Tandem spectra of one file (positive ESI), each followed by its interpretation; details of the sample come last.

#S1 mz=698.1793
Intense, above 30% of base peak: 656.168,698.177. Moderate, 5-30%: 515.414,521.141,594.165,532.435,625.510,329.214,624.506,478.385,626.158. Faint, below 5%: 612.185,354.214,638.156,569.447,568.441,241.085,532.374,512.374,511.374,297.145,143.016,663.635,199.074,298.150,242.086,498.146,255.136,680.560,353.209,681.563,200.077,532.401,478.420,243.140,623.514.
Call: Neutral losses: C2H2O to 656.168. Formula candidates: C26H36NO21+ 0.09. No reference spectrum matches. RT = 580 s

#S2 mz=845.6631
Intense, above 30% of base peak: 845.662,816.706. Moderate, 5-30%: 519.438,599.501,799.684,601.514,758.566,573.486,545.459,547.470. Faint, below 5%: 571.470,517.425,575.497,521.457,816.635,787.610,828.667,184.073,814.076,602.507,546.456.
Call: Tentative composition C53H90NaO6+. RT = 584 s

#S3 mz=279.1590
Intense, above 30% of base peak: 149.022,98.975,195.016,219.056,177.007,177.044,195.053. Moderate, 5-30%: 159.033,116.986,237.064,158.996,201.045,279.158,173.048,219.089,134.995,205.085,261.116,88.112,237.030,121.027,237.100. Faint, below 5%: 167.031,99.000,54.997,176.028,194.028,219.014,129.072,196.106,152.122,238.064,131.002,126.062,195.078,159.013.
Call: Ion C16H23O4+, likely [M+H]+ of C16H22O4; structure open. Much of the strong signal is not assigned to this ion. RT = 571 s

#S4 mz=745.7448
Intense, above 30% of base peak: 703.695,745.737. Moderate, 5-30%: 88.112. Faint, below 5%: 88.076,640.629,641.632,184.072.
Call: Neutral losses: C3H6 to 703.695. Fragments with one fitting formula: 88.112 C5H14N+. Formula: undetermined. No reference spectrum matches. RT = 556 s

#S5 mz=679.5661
Intense, above 30% of base peak: 623.505 [C41H67O4+ (C4H8 lost)],567.443 [C37H59O4+],297.148 [C19H21O3+],241.087 [C15H13O3+],353.213 [C23H29O3+]. Moderate, 5-30%: 640.627,640.529,511.381 [C33H51O4+],199.075 [C13H11O2+],619.186,623.281,255.137 [C17H19O2+],413.266 [C26H37O4+]. Faint, below 5%: 619.214,529.462 [C35H61O3+],623.418,605.544,511.205,623.603,602.462,199.092,279.136,269.153,247.248,325.219,311.206,640.462,640.590,622.893,619.168,59.060,213.087.
Call: Tentative composition C45H75O4+. Another ion of the same compound would help confirm this. (p = 0.76). RT = 582 s

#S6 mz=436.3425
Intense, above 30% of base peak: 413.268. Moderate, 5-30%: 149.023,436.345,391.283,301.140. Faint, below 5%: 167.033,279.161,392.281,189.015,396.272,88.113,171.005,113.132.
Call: Ion formula C26H46NO4+; adduct and structure open. A better scan would help confirm this. Much of the strong signal is not assigned to this ion. RT = 566 s

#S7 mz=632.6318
Intense, above 30% of base peak: 632.635 [C42H82NO2+ precursor],264.268 [C18H34N+],545.454. Moderate, 5-30%: 616.181,614.624 [C42H80NO+ (H2O lost)],529.463,282.278 [C18H36NO+]. Faint, below 5%: 252.269 [C17H34N+],333.237,293.175,368.388 [C24H50NO+],545.152,219.099,630.587,615.168,485.128,545.389,359.251,545.532 [C37H69O2+ (C5H13N lost)],571.191,560.159,332.246,275.165,242.284,546.144,545.272,527.439,487.456,602.637,571.175,102.127,88.112,498.153,247.164,573.163,545.336.
Call: Tentative composition C42H82NO2+. (p = 0.76). RT = 542 s

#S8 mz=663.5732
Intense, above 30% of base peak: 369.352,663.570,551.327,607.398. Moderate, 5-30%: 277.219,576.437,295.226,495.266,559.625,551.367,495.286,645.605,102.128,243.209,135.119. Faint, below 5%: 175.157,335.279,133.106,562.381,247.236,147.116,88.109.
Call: Ion C45H75O3+, likely [M+H]+ of C45H74O3; structure open. RT = 573 s

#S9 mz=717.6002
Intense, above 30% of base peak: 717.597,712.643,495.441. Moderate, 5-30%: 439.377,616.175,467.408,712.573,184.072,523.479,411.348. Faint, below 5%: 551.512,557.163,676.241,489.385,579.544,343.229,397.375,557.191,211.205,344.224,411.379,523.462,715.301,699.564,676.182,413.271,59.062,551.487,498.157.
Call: Ion formula C43H82NaO6+; adduct and structure open. Another ion of the same compound would help confirm this. RT = 572 s

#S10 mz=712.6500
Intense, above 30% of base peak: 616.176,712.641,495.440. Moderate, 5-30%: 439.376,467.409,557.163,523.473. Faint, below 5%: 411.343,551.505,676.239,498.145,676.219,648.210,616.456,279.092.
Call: Ion formula C43H86NO6+; adduct and structure open. A better scan would help confirm this. RT = 571 s

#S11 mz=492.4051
Intense, above 30% of base peak: 102.128 [C6H16N+],149.023 [C8H5O3+]. Moderate, 5-30%: 492.405 [C30H54NO4+ precursor],391.286 [C24H39O4+],475.300. Faint, below 5%: 167.033,363.171,279.159,60.083,419.231,307.110,121.028,325.215,251.045.
Call: Tentative composition C30H54NO4+. A better scan would help confirm this. (p = 0.77). RT = 576 s

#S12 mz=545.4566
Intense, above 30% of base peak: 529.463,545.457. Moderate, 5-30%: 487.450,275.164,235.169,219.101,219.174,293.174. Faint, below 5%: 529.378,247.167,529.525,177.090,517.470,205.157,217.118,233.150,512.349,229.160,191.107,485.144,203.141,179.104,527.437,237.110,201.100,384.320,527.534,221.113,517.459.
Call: Tentative composition C35H61O4+. RT = 542 s

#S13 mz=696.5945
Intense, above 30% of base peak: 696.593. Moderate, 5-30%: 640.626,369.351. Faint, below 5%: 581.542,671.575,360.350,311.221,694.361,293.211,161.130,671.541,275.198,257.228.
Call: Ion formula C45H78NO4+; adduct and structure open. A better scan would help confirm this. RT = 557 s

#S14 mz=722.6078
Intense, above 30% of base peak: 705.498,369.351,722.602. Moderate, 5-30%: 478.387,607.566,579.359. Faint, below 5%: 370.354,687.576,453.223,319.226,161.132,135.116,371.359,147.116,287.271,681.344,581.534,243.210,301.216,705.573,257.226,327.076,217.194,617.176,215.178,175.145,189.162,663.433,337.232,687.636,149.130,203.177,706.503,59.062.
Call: Ion formula C47H80NO4+; adduct and structure open. RT = 529 s

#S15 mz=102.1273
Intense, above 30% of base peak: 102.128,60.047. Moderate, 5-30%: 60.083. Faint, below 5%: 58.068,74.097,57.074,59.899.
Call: Tentative composition C6H16N+. RT = 576 s

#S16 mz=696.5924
Intense, above 30% of base peak: 623.503 [C41H67O4+ (C4H11N lost)],696.592 [C45H78NO4+ precursor],581.541. Moderate, 5-30%: 241.086 [C15H13O3+],567.444 [C37H59O4+],297.149 [C19H21O3+],679.570 [C45H75O4+ (NH3 lost)],353.211 [C23H29O3+],529.459 [C35H61O3+],692.601,511.377 [C33H51O4+],255.139 [C17H19O2+],473.398 [C31H53O3+],640.626,579.540,545.457 [C35H61O4+],199.076 [C13H11O2+],161.097 [C11H13O+]. Faint, below 5%: 679.376,679.487,529.489,654.174,203.107,640.533,692.497,679.539,662.691,632.174,217.158,275.166,605.534,523.859,357.213,409.263,311.203,692.671.
Call: Tentative composition C45H78NO4+. (p = 0.77). RT = 582 s

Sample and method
Organism or sample type: Mus musculus
Preparation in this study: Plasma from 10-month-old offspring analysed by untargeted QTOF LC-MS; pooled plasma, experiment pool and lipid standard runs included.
Time: 10 months
Treatment: maternal Mediterranean diet plus BPA
Material: plasma
Study: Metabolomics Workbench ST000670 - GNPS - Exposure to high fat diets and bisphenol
